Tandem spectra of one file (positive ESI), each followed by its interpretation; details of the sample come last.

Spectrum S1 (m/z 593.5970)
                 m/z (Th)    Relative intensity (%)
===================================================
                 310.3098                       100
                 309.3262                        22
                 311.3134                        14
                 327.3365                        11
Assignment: Best ion formula, uncertain: C38H77N2O2+. The call may need more than this one scan. RT 9.1 min.

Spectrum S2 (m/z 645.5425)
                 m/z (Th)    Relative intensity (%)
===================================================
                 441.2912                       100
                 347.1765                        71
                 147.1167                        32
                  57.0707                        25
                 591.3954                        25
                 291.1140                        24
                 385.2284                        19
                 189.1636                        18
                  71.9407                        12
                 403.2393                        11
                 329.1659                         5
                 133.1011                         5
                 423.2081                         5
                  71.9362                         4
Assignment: Composition C39H74NaO5+; not identified further. Another ion of the same compound would help confirm this. RT 9.1 min.

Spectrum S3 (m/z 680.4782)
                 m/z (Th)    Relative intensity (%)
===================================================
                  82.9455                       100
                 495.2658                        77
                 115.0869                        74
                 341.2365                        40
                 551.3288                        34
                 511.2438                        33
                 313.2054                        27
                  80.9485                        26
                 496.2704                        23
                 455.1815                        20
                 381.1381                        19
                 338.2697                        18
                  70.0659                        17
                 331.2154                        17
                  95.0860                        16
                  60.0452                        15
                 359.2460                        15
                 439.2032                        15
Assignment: By mass alone: 115.0869 C5H11N2O+, 95.0860 C7H11+, 70.0659 C4H8N+. No confident formula. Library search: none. RT 9.1 min.

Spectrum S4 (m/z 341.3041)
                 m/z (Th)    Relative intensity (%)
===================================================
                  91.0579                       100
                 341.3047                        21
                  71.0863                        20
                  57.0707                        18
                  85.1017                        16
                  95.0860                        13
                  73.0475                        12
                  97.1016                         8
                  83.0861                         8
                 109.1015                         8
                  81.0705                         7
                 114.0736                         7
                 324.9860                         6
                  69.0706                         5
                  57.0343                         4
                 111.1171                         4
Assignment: Fragments: 85.1017 C6H13+, 71.0863 C5H11+, 57.0707 C4H9+. Composition C21H41O3+; not identified further. Possibly formed in the source. Some main peaks are unassigned, so the spectrum may be mixed. RT 9.1 min.

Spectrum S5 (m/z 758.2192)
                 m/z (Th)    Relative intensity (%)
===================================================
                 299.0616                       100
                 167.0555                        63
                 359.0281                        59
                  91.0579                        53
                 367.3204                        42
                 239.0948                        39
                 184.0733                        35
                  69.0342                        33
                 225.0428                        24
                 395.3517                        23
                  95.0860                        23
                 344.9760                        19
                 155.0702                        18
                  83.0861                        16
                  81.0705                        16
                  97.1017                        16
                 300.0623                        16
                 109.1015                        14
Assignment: Likely siloxane background ion. (p = 0.95). RT 9.1 min.

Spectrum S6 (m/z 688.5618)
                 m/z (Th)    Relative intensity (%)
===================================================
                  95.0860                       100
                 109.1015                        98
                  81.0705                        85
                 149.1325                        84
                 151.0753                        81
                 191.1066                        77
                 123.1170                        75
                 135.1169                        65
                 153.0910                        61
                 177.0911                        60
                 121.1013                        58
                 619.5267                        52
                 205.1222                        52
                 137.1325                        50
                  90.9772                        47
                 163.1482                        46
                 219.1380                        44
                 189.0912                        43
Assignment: By mass alone: 109.1015 C8H13+, 95.0860 C7H11+, 81.0705 C6H9+. Candidate ion formulas, none certain: C41H74N3O5+ (91% of fragment height). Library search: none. RT 9.2 min.

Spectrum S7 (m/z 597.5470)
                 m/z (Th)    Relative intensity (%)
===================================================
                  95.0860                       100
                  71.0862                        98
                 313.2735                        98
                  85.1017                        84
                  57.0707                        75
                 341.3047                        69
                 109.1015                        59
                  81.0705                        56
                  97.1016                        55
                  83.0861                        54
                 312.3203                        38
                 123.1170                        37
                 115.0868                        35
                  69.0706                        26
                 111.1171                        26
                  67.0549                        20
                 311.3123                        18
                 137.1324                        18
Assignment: Probably MG 34:1;O, C37H72O5, as [M+H]+. (p = 0.75). RT 9.2 min.

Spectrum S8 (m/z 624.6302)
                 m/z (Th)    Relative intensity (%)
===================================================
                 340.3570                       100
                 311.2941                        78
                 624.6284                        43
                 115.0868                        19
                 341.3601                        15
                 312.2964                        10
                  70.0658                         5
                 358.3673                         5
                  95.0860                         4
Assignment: Fragment formulas: 340.3570 C22H46NO+, 311.2941 C20H39O2+, 70.0658 C4H8N+. Tentatively 2-[2-hydroxyethyl(octadecyl)amino]ethyl octadecanoate, CCCCCCCCCCCCCCCCCCN(CCO)CCOC(=O)CCCCCCCCCCCCCCCCC or a related isomer (C40H81NO3, [M+H]+). (p = 0.68). RT 9.2 min.
Possible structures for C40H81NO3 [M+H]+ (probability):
  0.68 2-[2-hydroxyethyl(octadecyl)amino]ethyl octadecanoate, CCCCCCCCCCCCCCCCCCN(CCO)CCOC(=O)CCCCCCCCCCCCCCCCC
  0.32 other

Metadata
Organism or sample type: Mus musculus
Mass spectrometer: Q Exactive Plus
Sample: strain: Neuro-2a; treatment: untreated control; material: cells; dose: 0
Title: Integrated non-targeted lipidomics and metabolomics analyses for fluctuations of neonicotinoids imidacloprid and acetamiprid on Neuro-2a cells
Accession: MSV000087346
